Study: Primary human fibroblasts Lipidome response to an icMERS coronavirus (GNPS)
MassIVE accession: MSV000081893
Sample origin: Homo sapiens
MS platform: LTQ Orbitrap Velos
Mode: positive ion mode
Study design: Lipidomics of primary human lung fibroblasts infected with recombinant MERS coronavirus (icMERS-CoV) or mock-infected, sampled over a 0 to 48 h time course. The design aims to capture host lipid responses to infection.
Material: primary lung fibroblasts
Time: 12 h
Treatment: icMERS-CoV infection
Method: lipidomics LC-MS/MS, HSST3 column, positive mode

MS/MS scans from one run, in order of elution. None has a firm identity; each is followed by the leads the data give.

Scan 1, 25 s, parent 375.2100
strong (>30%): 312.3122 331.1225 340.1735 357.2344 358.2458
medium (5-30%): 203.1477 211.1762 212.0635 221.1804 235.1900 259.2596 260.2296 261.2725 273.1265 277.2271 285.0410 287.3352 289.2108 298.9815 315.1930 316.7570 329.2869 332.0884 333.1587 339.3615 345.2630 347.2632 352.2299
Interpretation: Precursor loses H2O + NH3 to 340.1735, C3H2O3 to 289.2108.

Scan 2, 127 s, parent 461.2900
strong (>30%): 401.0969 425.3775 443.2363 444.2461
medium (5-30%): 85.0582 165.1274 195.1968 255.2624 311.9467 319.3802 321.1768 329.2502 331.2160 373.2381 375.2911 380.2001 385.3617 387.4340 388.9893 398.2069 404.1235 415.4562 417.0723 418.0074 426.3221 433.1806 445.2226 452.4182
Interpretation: Precursor loses C3H2O3 to 375.2911, C5H8O4 to 329.2502.

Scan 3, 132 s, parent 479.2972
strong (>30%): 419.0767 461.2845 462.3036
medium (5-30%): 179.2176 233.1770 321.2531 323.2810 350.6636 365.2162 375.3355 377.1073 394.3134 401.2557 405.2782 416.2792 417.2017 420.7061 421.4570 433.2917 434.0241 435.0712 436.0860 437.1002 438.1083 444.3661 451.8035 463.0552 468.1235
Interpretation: Precursor loses H2O to 461.2845, CH2O2 to 433.2917.

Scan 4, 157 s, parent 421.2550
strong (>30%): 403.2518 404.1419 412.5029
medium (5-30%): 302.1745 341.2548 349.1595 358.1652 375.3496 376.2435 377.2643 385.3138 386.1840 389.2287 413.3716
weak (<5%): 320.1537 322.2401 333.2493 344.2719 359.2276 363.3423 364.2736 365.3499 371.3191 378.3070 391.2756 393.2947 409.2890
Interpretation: Precursor loses CH4O to 389.2287, CO2 to 377.2643.

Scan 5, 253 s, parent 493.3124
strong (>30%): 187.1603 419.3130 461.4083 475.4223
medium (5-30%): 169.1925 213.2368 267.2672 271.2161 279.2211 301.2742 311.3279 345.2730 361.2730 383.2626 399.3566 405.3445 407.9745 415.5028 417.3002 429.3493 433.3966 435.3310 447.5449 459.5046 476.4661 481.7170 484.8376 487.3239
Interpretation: Precursor loses C2H2O3 to 419.3130, C5H8O4 to 361.2730.

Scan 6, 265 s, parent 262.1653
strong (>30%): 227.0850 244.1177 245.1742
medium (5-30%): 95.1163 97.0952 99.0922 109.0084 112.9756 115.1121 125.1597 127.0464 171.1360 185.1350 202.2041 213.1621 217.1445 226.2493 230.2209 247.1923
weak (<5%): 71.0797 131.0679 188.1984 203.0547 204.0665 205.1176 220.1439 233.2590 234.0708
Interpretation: Precursor loses CH3NO to 217.1445. Low-mass fragments fit 99.0922 C5H11N2+.

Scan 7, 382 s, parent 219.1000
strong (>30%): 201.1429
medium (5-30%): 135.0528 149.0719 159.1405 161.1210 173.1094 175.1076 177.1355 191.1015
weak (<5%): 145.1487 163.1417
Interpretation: The ion is C13H15O3+. This scan alone may not settle the call. Some main peaks are unassigned, so the spectrum may be mixed.

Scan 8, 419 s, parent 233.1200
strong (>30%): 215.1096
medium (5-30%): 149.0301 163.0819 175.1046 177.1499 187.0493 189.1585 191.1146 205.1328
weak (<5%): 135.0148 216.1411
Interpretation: Formula candidates: C11H21O3S+ 0.10. Precursor loses H2O to 215.1096.

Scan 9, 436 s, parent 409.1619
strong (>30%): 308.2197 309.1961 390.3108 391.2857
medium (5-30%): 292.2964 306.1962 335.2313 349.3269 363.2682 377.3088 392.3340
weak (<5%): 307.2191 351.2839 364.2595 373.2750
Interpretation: The ion is C22H26NaO6+. This ion alone may not settle the call.

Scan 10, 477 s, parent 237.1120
strong (>30%): 209.0805 [C11H13O4+ (loss of C2H4)] 237.1117 [C13H17O4+ (precursor)]
medium (5-30%): 119.0491 [C8H7O+] 137.0596 [C8H9O2+] 165.0545 [C9H9O3+ (loss of C4H8O)] 181.0494 [C9H9O4+ (loss of C4H8)] 191.0701 [C11H11O3+ (loss of C2H6O)] 193.0856 [C11H13O3+ (loss of C2H4O)]
weak (<5%): 121.0648 167.0701 219.1013 [C13H15O3+ (loss of H2O)]
Interpretation: Likely formula C13H16O4 ([M+H]+, ion C13H17O4+).

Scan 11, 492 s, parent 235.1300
strong (>30%): 179.0702 [C10H11O3+ (loss of C4H8)] 217.1221 [C14H17O2+ (loss of H2O)] 235.1327 [C14H19O3+ (precursor)]
medium (5-30%): 95.0492 [C6H7O+] 113.0598 [C6H9O2+] 135.0804 [C9H11O+] 149.0596 [C9H9O2+ (loss of C5H10O)] 149.0961 [C10H13O+ (loss of C4H6O2)] 151.0753 [C9H11O2+ (loss of C5H8O)] 163.1116 [C11H15O+ (loss of C3H4O2)] 189.1273 [C13H17O+ (loss of CH2O2)]
weak (<5%): 123.0805 [C8H11O+] 147.0804 161.0960 165.0909 [C10H13O2+ (loss of C4H6O)] 175.1117 [C12H15O+ (loss of C2H4O2)] 177.1273 179.1065 [C11H15O2+ (loss of C3H4O)] 189.0906 [C12H13O2+ (loss of C2H6O)] 217.1608
Interpretation: Likely formula C14H18O3 ([M+H]+, ion C14H19O3+).

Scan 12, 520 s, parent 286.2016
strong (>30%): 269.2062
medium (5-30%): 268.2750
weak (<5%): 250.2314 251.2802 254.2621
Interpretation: The ion is C15H28NO4+. This scan alone may not settle the call. Some main peaks are unassigned, so the spectrum may be mixed.

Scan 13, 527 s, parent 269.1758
strong (>30%): 195.1376 [C12H19O2+ (loss of C3H6O2)]
medium (5-30%): 109.1011 [C8H13+] 123.1168 [C9H15+] 135.0803 [C9H11O+] 137.0959 [C9H13O+] 139.0751 [C8H11O2+] 149.1323 [C11H17+] 151.1479 [C11H19+] 191.1428 [C13H19O+ (loss of C2H6O3)] 193.1584 [C13H21O+ (loss of C2H4O3)] 213.0670 237.1482 [C14H21O3+ (loss of CH4O)] 251.1990
weak (<5%): 95.0856 121.1012 125.0959 135.1166 167.1430 175.1476 [C13H19+ (loss of C2H6O4)] 209.1530 233.1896
Interpretation: Likely formula C15H24O4 ([M+H]+, ion C15H25O4+).

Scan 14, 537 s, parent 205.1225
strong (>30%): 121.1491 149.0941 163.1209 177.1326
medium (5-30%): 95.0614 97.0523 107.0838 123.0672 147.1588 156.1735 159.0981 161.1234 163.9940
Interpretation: Unassigned.

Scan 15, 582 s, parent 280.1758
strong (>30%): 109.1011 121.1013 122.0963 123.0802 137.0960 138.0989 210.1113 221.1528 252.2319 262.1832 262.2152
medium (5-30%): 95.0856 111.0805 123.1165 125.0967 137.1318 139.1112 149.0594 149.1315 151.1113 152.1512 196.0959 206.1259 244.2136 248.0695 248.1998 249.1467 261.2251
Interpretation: Low-mass fragments fit 122.0963 C8H12N+, 109.1011 C8H13+.
